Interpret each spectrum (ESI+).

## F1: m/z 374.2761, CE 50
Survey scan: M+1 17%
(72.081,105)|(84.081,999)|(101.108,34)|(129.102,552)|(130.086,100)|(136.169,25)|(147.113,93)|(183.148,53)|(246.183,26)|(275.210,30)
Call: [M+H]+ of C17H35N5O4; a weak lead is lysylvalyllysine, CC(C)C(NC(=O)C(N)CCCCN)C(=O)NC(CCCCN)C(=O)O or something close to it. Estimated probability 0.52. Retention 16.3 min.
Chance of each structure for C17H35N5O4 [M+H]+: lysylvalyllysine, CC(C)C(NC(=O)C(N)CCCCN)C(=O)NC(CCCCN)C(=O)O, p=0.52; none of these, p=0.48
Annotated peaks: 72.081 C4H10N+; 84.081 C5H10N+; 129.102 C6H13N2O+; 130.086 C6H12NO2+; 147.113 C6H15N2O2+; 183.148 C10H19N2O+ (C7H17N3O3 lost)

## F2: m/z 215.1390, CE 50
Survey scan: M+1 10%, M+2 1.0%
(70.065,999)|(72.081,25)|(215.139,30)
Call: Likely H-Pro-Val-OH, CC(C)C(NC(=O)C1CCCN1)C(=O)O or a close isomer (C10H18N2O3, [M+H]+). Estimated probability 0.78. Retention 16.3 min.
Chance of each structure for C10H18N2O3 [M+H]+: H-Pro-Val-OH, CC(C)C(NC(=O)C1CCCN1)C(=O)O, p=0.78; none of these, p=0.22
Annotated peaks: 70.065 C4H8N+ (C6H11NO3 lost); 215.139 precursor

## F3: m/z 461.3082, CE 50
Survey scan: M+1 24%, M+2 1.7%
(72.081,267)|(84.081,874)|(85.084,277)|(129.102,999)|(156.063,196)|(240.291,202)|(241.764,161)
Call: Composition C20H41N6O6+; not identified further. A better scan would help confirm this. Estimated probability 0.98. Retention 16.3 min.
Annotated peaks: 72.081 C4H10N+; 84.081 C5H10N+; 129.102 C6H13N2O+

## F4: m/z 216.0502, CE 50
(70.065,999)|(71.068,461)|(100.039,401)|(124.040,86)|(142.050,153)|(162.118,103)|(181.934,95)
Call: Tentative composition C8H10NO6+. Estimated probability 0.53. The spectrum may be mixed. Retention 16.3 min.
Chance of each structure for C8H9NO6 [M+H]+: 2-(2,5-dihydroxypyrrol-1-yl)butanedioic acid, O=C(O)CC(C(=O)O)n1c(O)ccc1O, p=0.21; none of these, p=0.79
Annotated peaks: 70.065 C4H8N+ (C4H2O6 lost); 100.039 C4H6NO2+ (C4H4O4 lost); 124.040 C6H6NO2+ (C2H4O4 lost); 142.050 C6H8NO3+ (C2H2O3 lost)

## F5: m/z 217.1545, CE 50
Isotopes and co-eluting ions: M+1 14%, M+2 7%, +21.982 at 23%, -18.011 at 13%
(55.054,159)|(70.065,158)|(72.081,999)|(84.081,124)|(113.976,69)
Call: Ion C10H21N2O3+, likely [M+H]+ of C10H20N2O3; structure open. Estimated probability 0.87. Retention 16.3 min.
Chance of each structure for C10H20N2O3 [M+H]+: Valylvaline, CC(C)C(N)C(=O)NC(C(=O)O)C(C)C, p=0.13; none of these, p=0.87
Annotated peaks: 55.054 C4H7+ (C6H14N2O3 lost); 70.065 C4H8N+ (C6H13NO3 lost); 72.081 C4H10N+ (C6H11NO3 lost); 84.081 C5H10N+ (C5H11NO3 lost)

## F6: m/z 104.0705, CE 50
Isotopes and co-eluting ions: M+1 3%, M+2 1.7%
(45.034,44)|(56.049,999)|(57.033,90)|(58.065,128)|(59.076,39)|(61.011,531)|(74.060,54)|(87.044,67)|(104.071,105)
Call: Ion C4H10NO2+, likely [M+H]+ of C4H9NO2; structure open. Estimated probability 0.86. Retention 16.3 min.
Chance of each structure for C4H9NO2 [M+H]+: (3-aminooxetan-3-yl)methanol, NC1(CO)COC1, p=0.11; none of these, p=0.89
Annotated peaks: 45.034 C2H5O+ (C2H5NO lost); 56.049 C3H6N+ (CH4O2 lost); 57.033 C3H5O+ (CH5NO lost); 58.065 C3H8N+ (CH2O2 lost); 74.060 C3H8NO+ (CH2O lost); 87.044 C4H7O2+ (NH3 lost); 104.071 precursor

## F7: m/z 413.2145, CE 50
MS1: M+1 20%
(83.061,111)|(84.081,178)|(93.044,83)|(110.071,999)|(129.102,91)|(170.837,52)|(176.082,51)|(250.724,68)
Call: [M+H]+ of C17H28N6O6; a weak lead is NCCCCC(NC(=O)C(N)Cc1cnc[nH]1)C(=O)NC(CCC(=O)O)C(=O)O or something close to it. Likely class: Polypeptides. Estimated probability 0.59. Retention 16.3 min.
Chance of each structure for C17H28N6O6 [M+H]+: NCCCCC(NC(=O)C(N)Cc1cnc[nH]1)C(=O)NC(CCC(=O)O)C(=O)O, p=0.59; none of these, p=0.41
Annotated peaks: 83.061 C4H7N2+; 84.081 C5H10N+; 93.044 C5H5N2+; 110.071 C5H8N3+; 129.102 C6H13N2O+; 176.082 C9H10N3O+

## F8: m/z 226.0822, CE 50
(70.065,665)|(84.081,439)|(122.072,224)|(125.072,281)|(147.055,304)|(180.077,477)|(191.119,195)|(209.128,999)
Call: Tentative composition C9H12N3O4+. Estimated probability 0.50. The spectrum may be mixed. Retention 16.3 min.
Annotated peaks: 70.065 C4H8N+ (C5H4N2O4 lost); 84.081 C5H10N+ (C4H2N2O4 lost); 122.072 C6H8N3+ (C3H4O4 lost); 125.072 C6H9N2O+ (C3H3NO3 lost); 147.055 C8H7N2O+ (CH5NO3 lost); 180.077 C8H10N3O2+ (CH2O2 lost)

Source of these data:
Instrument: Thermo Orbitrap Exploris 240
Run type: pooled QC
Run details: material: Bacterial cells
Title: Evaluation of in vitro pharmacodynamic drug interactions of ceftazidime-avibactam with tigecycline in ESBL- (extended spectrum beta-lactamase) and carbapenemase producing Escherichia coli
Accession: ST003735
